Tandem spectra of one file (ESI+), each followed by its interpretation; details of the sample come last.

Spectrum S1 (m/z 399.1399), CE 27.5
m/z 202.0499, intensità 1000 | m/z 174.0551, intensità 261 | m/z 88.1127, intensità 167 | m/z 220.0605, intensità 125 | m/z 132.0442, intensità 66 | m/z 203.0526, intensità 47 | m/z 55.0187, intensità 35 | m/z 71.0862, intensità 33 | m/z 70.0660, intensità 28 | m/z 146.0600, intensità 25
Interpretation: Tentative composition C17H23N2O9+.
Annotated peaks: 220.0605: C11H10NO4+ (C6H13NO5 lost); 202.0499: C11H8NO3+ (C6H15NO6 lost); 174.0551: C10H8NO2+; 132.0442: C8H6NO+; 88.1127: C5H14N+

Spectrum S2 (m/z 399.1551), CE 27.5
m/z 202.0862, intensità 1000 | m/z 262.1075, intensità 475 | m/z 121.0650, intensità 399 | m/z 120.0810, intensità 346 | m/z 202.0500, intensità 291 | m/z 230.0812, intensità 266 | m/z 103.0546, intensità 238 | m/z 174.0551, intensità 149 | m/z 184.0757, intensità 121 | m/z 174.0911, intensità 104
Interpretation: Formula candidates: C21H23N2O6+ (score 0.83, explains 92%). Top candidate: [M+H]+ of C21H22N2O6. Assuming C21H23N2O6+: assigned ions: 262.1075 C14H16NO4+, 230.0812 C13H12NO3+, 202.0862 C12H12NO2+, 202.0500 C11H8NO3+, 184.0757 C12H10NO+, 174.0911 C11H12NO+, 174.0551 C10H8NO2+, 121.0650 C8H9O+, 120.0810 C8H10N+, 103.0546 C8H7+.

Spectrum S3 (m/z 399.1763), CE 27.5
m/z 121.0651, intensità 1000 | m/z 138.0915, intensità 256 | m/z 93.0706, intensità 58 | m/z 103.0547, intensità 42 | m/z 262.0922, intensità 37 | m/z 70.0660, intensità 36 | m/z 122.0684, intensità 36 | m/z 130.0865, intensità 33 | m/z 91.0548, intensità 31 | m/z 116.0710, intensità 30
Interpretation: Formula candidates: C18H27N2O8+ (score 0.69, explains 73%). Assuming C18H27N2O8+: fragment formulas: 138.0915 C8H12NO+, 121.0651 C8H9O+, 103.0547 C8H7+, 93.0706 C7H9+.

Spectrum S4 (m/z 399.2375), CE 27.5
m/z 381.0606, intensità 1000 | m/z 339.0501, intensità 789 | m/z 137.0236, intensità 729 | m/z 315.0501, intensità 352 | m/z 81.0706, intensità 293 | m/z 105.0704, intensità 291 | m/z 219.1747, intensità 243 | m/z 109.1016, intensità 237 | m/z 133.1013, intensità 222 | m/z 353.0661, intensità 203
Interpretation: Neutral losses: C6H12O6 to 219.1747. Fragments with one fitting formula: 133.1013 C10H13+, 109.1016 C8H13+, 105.0704 C8H9+.

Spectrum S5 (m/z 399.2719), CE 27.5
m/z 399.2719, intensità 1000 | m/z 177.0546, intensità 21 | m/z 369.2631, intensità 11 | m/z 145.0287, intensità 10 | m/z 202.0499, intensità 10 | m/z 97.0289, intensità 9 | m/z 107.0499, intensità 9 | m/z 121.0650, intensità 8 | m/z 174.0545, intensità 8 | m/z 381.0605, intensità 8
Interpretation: Fragments with one fitting formula: 121.0650 C8H9O+, 97.0289 C5H5O2+.

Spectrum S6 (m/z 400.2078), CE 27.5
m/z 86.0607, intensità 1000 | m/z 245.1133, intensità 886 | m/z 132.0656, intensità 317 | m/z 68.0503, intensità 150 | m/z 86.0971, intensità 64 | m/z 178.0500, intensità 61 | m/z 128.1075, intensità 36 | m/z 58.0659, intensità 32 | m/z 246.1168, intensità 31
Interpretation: Fragments with one fitting formula: 132.0656 C5H10NO3+, 86.0971 C5H12N+.

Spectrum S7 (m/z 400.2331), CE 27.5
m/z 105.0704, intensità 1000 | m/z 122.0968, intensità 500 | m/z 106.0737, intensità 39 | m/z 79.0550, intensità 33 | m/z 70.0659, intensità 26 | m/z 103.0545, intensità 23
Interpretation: Fragments with one fitting formula: 122.0968 C8H12N+, 105.0704 C8H9+. Formula candidates: C20H34NO7+ (score 0.82, explains 72%). Top candidate: [M+NH4]+ of C20H30O7.

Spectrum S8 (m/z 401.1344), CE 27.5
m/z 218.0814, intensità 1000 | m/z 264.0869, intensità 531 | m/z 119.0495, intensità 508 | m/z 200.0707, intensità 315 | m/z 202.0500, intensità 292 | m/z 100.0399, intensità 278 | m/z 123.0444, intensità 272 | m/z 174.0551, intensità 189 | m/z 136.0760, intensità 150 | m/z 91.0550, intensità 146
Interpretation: Tentative composition C20H21N2O7+.
Annotated peaks: 264.0869: C13H14NO5+ (C7H7NO2 lost); 218.0814: C12H12NO3+ (C8H9NO4 lost); 202.0500: C11H8NO3+ (C9H13NO4 lost); 200.0707: C12H10NO2+; 174.0551: C10H8NO2+; 136.0760: C8H10NO+; 123.0444: C7H7O2+; 119.0495: C8H7O+; 100.0399: C4H6NO2+; 91.0550: C7H7+

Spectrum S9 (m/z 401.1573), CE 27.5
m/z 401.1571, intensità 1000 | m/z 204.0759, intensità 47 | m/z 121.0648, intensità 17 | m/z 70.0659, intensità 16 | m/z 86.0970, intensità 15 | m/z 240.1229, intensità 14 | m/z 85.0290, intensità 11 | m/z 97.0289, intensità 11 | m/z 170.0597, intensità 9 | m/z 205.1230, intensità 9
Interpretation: Fragments with one fitting formula: 121.0648 C8H9O+, 97.0289 C5H5O2+, 86.0970 C5H12N+, 85.0290 C4H5O2+.

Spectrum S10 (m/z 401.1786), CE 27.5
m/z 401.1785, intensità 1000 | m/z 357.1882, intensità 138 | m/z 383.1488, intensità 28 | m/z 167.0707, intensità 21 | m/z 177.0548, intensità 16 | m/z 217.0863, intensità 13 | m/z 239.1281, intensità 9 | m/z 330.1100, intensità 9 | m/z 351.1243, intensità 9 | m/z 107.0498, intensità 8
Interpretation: Tentative composition C17H30NaO9+.
Annotated peaks: 401.1785: C17H30NaO9+ (precursor); 357.1882: C16H30NaO7+ (CO2 lost); 239.1281: C13H19O4+ (C4H11NaO5 lost); 217.0863: C13H13O3+ (C4H17NaO6 lost); 177.0548: C10H9O3+; 167.0707: C9H11O3+; 107.0498: C7H7O+

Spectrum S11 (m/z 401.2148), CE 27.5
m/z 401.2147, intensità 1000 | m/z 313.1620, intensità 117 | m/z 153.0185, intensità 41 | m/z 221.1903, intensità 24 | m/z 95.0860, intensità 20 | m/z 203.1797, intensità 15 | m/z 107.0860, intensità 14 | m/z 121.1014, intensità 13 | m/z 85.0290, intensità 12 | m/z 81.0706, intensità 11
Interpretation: Tentative composition C16H29N6O6+. The call may need more than this one scan.
Annotated peaks: 401.2147: C16H29N6O6+ (precursor); 313.1620: C12H21N6O4+ (C4H8O2 lost); 153.0185: C7H5O4+; 121.1014: C9H13+; 107.0860: C8H11+; 95.0860: C7H11+; 85.0290: C4H5O2+; 81.0706: C6H9+

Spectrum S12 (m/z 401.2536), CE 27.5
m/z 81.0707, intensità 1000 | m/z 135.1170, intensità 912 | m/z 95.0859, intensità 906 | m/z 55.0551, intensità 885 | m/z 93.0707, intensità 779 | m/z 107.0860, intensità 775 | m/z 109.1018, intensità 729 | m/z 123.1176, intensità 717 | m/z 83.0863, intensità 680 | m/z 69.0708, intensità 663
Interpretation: Fragments with one fitting formula: 135.1170 C10H15+, 109.1018 C8H13+, 107.0860 C8H11+, 95.0859 C7H11+.

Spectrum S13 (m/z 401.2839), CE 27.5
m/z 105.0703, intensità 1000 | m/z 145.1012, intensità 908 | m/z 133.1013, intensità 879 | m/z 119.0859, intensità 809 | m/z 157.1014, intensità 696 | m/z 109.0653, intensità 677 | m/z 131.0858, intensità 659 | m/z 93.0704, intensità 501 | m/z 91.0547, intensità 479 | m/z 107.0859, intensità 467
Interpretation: Formula candidates: C29H37O+ (score 0.89, explains 96%). Assuming C29H37O+: fragment formulas: 157.1014 C12H13+, 145.1012 C11H13+, 133.1013 C10H13+, 131.0858 C10H11+, 119.0859 C9H11+, 109.0653 C7H9O+, 107.0859 C8H11+, 105.0703 C8H9+, 93.0704 C7H9+, 91.0547 C7H7+.

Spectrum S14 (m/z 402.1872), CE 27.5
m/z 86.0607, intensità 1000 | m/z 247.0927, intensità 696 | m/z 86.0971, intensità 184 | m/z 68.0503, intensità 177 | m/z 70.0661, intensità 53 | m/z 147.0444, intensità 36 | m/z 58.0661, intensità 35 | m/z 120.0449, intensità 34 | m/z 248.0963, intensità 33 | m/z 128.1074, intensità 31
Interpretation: C17H28N3O8+; most likely C17H27N3O8 as [M+H]+. No structure assigned.
Ranked candidates for C17H27N3O8 [M+H]+: CCC(C)C(NC(C)=O)C(=O)N1CC(O)CC1C(=O)NC(CC(=O)O)C(=O)O (in silico): 0.13; CCOC(=O)CC(C(=O)OCC)C(NC(=O)C1CC(O)CN1C(C)=O)C(N)=O: 0.03; CC(C)CC(NC(=O)CCC(=O)O)C(=O)N1CC(O)CC1C(=O)NCC(=O)O (in silico): 0.03; not listed: 0.81
Annotated peaks: 247.0927: C9H15N2O6+ (C8H13NO2 lost); 86.0971: C5H12N+; 86.0607: C4H8NO+; 70.0661: C4H8N+; 68.0503: C4H6N+

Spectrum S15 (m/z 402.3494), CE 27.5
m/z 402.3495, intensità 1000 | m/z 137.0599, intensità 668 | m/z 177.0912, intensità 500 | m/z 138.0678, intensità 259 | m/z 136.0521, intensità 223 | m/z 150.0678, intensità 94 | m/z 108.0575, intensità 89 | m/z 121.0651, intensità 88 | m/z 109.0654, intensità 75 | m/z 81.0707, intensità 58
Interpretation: Fragments with one fitting formula: 137.0599 C8H9O2+, 121.0651 C8H9O+, 109.0654 C7H9O+.

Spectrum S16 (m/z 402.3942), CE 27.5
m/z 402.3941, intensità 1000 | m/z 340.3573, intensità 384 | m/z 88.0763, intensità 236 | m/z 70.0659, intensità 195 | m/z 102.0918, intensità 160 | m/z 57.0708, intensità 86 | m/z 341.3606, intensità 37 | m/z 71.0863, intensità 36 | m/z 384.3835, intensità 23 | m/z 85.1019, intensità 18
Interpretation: [M+H]+ of C24H51NO3; a weak lead is 2-[2-(2-hydroxyethoxy)ethyl-octadecylamino]ethanol, CCCCCCCCCCCCCCCCCCN(CCO)CCOCCO or something close to it. Likely class: Organonitrogen compounds.
Ranked candidates for C24H51NO3 [M+H]+: 2-[2-(2-hydroxyethoxy)ethyl-octadecylamino]ethanol, CCCCCCCCCCCCCCCCCCN(CCO)CCOCCO: 0.64; not listed: 0.36
Annotated peaks: 402.3941: C24H52NO3+ (precursor); 384.3835: C24H50NO2+ (H2O lost); 340.3573: C22H46NO+ (C2H6O2 lost); 102.0918: C5H12NO+; 88.0763: C4H10NO+; 85.1019: C6H13+; 71.0863: C5H11+; 70.0659: C4H8N+; 57.0708: C4H9+

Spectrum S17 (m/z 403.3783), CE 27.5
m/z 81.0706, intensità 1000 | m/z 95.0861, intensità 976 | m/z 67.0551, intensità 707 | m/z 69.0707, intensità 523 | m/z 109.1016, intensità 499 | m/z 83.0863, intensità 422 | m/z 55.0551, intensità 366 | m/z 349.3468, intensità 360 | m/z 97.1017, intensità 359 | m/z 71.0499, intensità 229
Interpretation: C24H51O4+; most likely C24H50O4 as [M+H]+. No structure assigned. Likely class: Fatty Acyls.
Ranked candidates for C24H50O4 [M+H]+: tetracosane-4,9,16,19-tetrol, CCCCCC(O)CCC(O)CCCCCCC(O)CCCCC(O)CCC: 0.14; tetracosane-9,12,13,16-tetrol, CCCCCCCCC(O)CCC(O)C(O)CCC(O)CCCCCCCC: 0.09; 1-(1-hydroxydodecylperoxy)dodecan-1-ol, CCCCCCCCCCCC(O)OOC(O)CCCCCCCCCCC: 0.06; tetracosane-8,12,13,17-tetrol, CCCCCCCC(O)CCCC(O)C(O)CCCC(O)CCCCCCC: 0.05; not listed: 0.66
Annotated peaks: 349.3468: C24H45O+ (3 H2O lost); 109.1016: C8H13+; 97.1017: C7H13+; 95.0861: C7H11+; 83.0863: C6H11+; 81.0706: C6H9+; 71.0499: C4H7O+; 69.0707: C5H9+; 67.0551: C5H7+; 55.0551: C4H7+

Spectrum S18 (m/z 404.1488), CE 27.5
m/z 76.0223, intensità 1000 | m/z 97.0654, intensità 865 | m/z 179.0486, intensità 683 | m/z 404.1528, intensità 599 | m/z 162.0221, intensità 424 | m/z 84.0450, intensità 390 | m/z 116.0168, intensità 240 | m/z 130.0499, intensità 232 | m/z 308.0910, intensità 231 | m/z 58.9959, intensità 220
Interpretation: Fragments with one fitting formula: 130.0499 C5H8NO3+, 97.0654 C6H9O+, 84.0450 C4H6NO+.

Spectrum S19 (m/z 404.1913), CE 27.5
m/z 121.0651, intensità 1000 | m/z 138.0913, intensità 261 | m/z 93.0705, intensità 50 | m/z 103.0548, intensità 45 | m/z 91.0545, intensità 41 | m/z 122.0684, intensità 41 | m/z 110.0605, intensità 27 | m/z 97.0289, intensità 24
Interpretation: Fragments with one fitting formula: 138.0913 C8H12NO+, 121.0651 C8H9O+.

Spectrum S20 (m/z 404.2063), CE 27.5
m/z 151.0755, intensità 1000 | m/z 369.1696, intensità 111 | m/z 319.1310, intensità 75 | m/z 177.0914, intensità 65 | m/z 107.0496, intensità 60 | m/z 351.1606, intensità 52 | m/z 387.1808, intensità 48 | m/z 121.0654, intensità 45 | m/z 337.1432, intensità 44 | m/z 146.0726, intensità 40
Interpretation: [M+NH4]+ of C22H26O6; best candidate, uncertain: Arctigenin methyl ether, COc1ccc(CC2COC(=O)C2Cc2ccc(OC)c(OC)c2)cc1OC. Likely class: Furanoid lignans.
Ranked candidates for C22H26O6 [M+NH4]+: Arctigenin methyl ether, COc1ccc(CC2COC(=O)C2Cc2ccc(OC)c(OC)c2)cc1OC: 0.63; CCOc1cc(CC2C(=O)OCC2Cc2ccc(OC)c(OC)c2)ccc1O: 0.05; not listed: 0.32
Annotated peaks: 387.1808: C22H27O6+ (NH3 lost); 369.1696: C22H25O5+ (H2O + NH3 lost); 351.1606: C22H23O4+ (2 H2O + NH3 lost); 337.1432: C21H21O4+ (CH9NO2 lost); 177.0914: C11H13O2+; 151.0755: C9H11O2+; 121.0654: C8H9O+; 107.0496: C7H7O+

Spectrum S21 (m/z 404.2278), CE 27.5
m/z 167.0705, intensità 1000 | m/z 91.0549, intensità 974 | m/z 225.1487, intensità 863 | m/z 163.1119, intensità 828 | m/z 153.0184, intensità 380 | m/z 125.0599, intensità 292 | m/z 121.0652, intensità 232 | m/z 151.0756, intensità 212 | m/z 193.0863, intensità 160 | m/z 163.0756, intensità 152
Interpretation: Tentative composition C19H34NO8+.
Annotated peaks: 225.1487: C13H21O3+ (C6H13NO5 lost); 193.0863: C11H13O3+; 167.0705: C9H11O3+; 163.1119: C11H15O+; 163.0756: C10H11O2+; 153.0184: C7H5O4+; 151.0756: C9H11O2+; 125.0599: C7H9O2+; 121.0652: C8H9O+; 91.0549: C7H7+

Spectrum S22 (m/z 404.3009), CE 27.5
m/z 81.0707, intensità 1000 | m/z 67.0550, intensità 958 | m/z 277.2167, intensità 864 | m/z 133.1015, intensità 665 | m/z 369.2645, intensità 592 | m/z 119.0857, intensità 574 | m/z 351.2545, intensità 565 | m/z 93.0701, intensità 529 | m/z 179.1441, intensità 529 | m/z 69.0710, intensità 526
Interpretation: Tentative composition C21H42NO6+.
Annotated peaks: 369.2645: C21H37O5+ (H2O + NH3 lost); 351.2545: C21H35O4+ (2 H2O + NH3 lost); 277.2167: C18H29O2+ (C3H13NO4 lost); 179.1441: C12H19O+; 133.1015: C10H13+; 119.0857: C9H11+; 93.0701: C7H9+; 81.0707: C6H9+; 69.0710: C5H9+; 67.0550: C5H7+

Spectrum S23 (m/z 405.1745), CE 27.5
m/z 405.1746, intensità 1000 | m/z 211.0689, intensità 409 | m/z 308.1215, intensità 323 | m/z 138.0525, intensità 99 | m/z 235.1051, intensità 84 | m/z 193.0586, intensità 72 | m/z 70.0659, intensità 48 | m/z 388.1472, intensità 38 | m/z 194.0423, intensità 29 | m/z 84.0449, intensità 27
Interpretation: Tentative composition C17H26N4NaO6+.
Annotated peaks: 405.1746: C17H26N4NaO6+ (precursor); 308.1215: C12H19N3NaO5+ (C5H7NO lost); 235.1051: C10H16N2NaO3+ (C7H10N2O3 lost); 211.0689: C7H12N2NaO4+ (C10H14N2O2 lost); 194.0423: C7H9NNaO4+; 193.0586: C7H10N2NaO3+; 138.0525: C5H9NNaO2+; 84.0449: C4H6NO+; 70.0659: C4H8N+

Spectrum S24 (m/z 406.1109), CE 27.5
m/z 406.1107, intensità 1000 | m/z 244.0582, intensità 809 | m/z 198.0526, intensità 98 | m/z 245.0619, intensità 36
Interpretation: C17H21NNaO9+; most likely C17H21NO9 as [M+Na]+. No structure assigned.
Annotated peaks: 406.1107: C17H21NNaO9+ (precursor); 244.0582: C11H11NNaO4+ (C6H10O5 lost); 198.0526: C10H9NNaO2+

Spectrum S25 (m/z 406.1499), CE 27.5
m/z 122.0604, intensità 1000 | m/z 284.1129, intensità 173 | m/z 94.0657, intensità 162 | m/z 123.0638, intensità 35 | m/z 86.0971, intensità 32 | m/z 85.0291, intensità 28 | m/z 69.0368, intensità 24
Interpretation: Fragments with one fitting formula: 122.0604 C7H8NO+, 94.0657 C6H8N+.

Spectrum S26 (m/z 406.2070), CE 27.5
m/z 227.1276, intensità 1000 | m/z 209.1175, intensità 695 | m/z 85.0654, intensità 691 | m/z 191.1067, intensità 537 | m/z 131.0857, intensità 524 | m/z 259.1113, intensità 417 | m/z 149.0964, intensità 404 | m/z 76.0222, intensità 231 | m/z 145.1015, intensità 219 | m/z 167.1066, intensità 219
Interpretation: [M+NH4]+ of C18H28O9; a weak lead is 12:4+3O fatty acyl hexoside, O=C(O)CC1CCC(=O)C1CC=CCCOC1OC(CO)C(O)C(O)C1O or something close to it.
Ranked candidates for C18H28O9 [M+NH4]+: 12:4+3O fatty acyl hexoside, O=C(O)CC1CCC(=O)C1CC=CCCOC1OC(CO)C(O)C(O)C1O: 0.33; beta-Glucopyranosyl-11-hydroxyjasmonic acid, CC(C=CCC1C(=O)CCC1CC(=O)O)OC1OC(CO)C(O)C(O)C1O: 0.09; O=C(O)CC1CCC(=O)C1CC=CCCOC1C(CO)OC(O)C(O)C1O: 0.06; CC(C=CCC1C(=O)CCC1CC(=O)O)OC1(O)C(CO)OCC(O)C1O: 0.03; not listed: 0.49
Annotated peaks: 227.1276: C12H19O4+ (C6H13NO5 lost); 209.1175: C12H17O3+ (C6H15NO6 lost); 191.1067: C12H15O2+; 167.1066: C10H15O2+; 149.0964: C10H13O+; 145.1015: C11H13+; 131.0857: C10H11+; 85.0654: C5H9O+

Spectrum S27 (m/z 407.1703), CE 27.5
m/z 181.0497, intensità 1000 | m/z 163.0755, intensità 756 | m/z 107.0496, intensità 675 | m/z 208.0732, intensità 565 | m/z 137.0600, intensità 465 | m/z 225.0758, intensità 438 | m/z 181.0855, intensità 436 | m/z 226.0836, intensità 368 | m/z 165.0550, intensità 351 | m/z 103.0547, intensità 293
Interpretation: [M+H]+ of C21H26O8; a weak lead is COc1cc(CCCO)ccc1OC(CO)C(=O)c1cc(OC)c(O)c(OC)c1 or something close to it.
Ranked candidates for C21H26O8 [M+H]+: COc1cc(CCCO)ccc1OC(CO)C(=O)c1cc(OC)c(O)c(OC)c1: 0.38; not listed: 0.62
Annotated peaks: 226.0836: C11H14O5+•; 225.0758: C11H13O5+ (C10H14O3 lost); 208.0732: C11H12O4+•; 181.0855: C10H13O3+; 181.0497: C9H9O4+; 165.0550: C9H9O3+; 163.0755: C10H11O2+; 137.0600: C8H9O2+; 107.0496: C7H7O+; 103.0547: C8H7+

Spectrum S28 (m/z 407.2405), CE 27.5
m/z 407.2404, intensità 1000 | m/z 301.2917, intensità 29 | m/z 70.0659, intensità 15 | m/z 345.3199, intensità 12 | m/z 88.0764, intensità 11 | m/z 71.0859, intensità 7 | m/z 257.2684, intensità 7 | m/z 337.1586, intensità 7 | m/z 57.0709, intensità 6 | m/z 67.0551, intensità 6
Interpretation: Fragments with one fitting formula: 71.0859 C5H11+.

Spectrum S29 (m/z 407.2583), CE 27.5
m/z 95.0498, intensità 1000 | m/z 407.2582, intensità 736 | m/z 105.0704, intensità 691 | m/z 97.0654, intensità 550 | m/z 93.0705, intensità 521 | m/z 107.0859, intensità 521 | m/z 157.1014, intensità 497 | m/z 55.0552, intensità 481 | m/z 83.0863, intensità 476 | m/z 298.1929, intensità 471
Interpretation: Tentative composition C27H35O3+.
Annotated peaks: 407.2582: C27H35O3+ (precursor); 298.1929: C20H26O2+•; 157.1014: C12H13+; 107.0859: C8H11+; 105.0704: C8H9+; 97.0654: C6H9O+; 95.0498: C6H7O+; 93.0705: C7H9+; 83.0863: C6H11+; 55.0552: C4H7+

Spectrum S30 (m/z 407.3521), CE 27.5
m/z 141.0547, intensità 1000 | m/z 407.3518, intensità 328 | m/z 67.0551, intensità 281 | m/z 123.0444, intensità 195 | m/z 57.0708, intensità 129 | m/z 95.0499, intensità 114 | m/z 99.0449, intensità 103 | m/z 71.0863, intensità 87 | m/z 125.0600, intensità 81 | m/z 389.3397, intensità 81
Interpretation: C26H47O3+; most likely C26H46O3 as [M+H]+. No structure assigned.
Ranked candidates for C26H46O3 [M+H]+: 2-heptadecyl-4-hydroxy-2,3,4,6,7,8-hexahydrochromen-5-one, CCCCCCCCCCCCCCCCCC1CC(O)C2=C(CCCC2=O)O1: 0.11; CC(C)CCCC(C)CCCC(C)CCCC1(C)CCC2=C(CCC(O)C2=O)O1 (in silico): 0.07; 3-henicos-1-enyloxane-2,6-dione, CCCCCCCCCCCCCCCCCCCC=CC1CCC(=O)OC1=O: 0.03; not listed: 0.79
Annotated peaks: 407.3518: C26H47O3+ (precursor); 141.0547: C7H9O3+; 125.0600: C7H9O2+; 123.0444: C7H7O2+; 99.0449: C5H7O2+; 95.0499: C6H7O+; 71.0863: C5H11+; 67.0551: C5H7+; 57.0708: C4H9+

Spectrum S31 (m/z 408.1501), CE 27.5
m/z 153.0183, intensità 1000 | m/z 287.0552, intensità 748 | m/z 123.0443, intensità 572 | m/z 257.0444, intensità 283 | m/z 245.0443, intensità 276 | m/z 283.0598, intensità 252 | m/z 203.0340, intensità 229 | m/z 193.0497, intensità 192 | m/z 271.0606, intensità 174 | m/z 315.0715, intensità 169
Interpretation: Tentative composition C16H26NO11+.
Ranked candidates for C16H22O11 [M+NH4]+: CC(O)COC1OC(COC(=O)c2cc(O)c(O)c(O)c2)C(O)C(O)C1O: 0.16; not listed: 0.84
Annotated peaks: 315.0715: C13H15O9+ (C3H11NO2 lost); 245.0443: C13H9O5+ (C3H17NO6 lost); 203.0340: C11H7O4+; 193.0497: C10H9O4+; 153.0183: C7H5O4+; 123.0443: C7H7O2+

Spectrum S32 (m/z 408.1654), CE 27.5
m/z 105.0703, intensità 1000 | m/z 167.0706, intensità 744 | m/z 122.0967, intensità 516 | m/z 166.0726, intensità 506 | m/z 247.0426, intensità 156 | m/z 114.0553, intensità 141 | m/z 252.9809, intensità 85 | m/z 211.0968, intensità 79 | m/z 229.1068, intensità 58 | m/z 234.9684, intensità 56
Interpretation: Tentative composition C20H26NO8+.
Annotated peaks: 229.1068: C11H17O5+ (C9H9NO3 lost); 211.0968: C11H15O4+ (C9H11NO4 lost); 167.0706: C9H11O3+; 105.0703: C8H9+

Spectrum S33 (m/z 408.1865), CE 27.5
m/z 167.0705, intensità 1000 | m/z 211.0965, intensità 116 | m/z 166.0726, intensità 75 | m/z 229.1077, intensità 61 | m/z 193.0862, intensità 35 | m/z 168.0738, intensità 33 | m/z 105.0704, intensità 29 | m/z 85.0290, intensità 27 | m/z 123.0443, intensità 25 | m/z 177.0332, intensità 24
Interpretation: [M+NH4]+ of C17H26O10; a weak lead is COc1cc(CC(O)CO)cc(OC)c1OC1OC(CO)C(O)C(O)C1O or something close to it.
Ranked candidates for C17H26O10 [M+NH4]+: COc1cc(CC(O)CO)cc(OC)c1OC1OC(CO)C(O)C(O)C1O: 0.51; Todatriol glucoside, COc1cc(CC(O)COC2OC(CO)C(O)C(O)C2O)cc(O)c1OC: 0.10; COc1cc(CC(O)COC2OC(CO)C(O)C(O)C2O)cc(OC)c1O: 0.06; not listed: 0.33
Annotated peaks: 229.1077: C11H17O5+ (C6H13NO5 lost); 211.0965: C11H15O4+ (C6H15NO6 lost); 167.0705: C9H11O3+

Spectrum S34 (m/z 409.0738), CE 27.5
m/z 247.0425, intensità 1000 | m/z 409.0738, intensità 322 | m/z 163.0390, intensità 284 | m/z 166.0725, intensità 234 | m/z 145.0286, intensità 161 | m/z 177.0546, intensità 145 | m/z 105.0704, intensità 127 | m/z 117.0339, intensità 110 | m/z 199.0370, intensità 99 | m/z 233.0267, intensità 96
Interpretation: Fragments with one fitting formula: 166.0725 C6H8N5O+, 105.0704 C8H9+. Formula candidates: C14H13N6O9+ (score 0.14, explains 83%). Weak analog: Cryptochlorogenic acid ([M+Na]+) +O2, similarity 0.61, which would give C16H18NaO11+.

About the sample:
Source given for the study: Persicaria chinensis
Mass spectrometer: Q Exactive
Data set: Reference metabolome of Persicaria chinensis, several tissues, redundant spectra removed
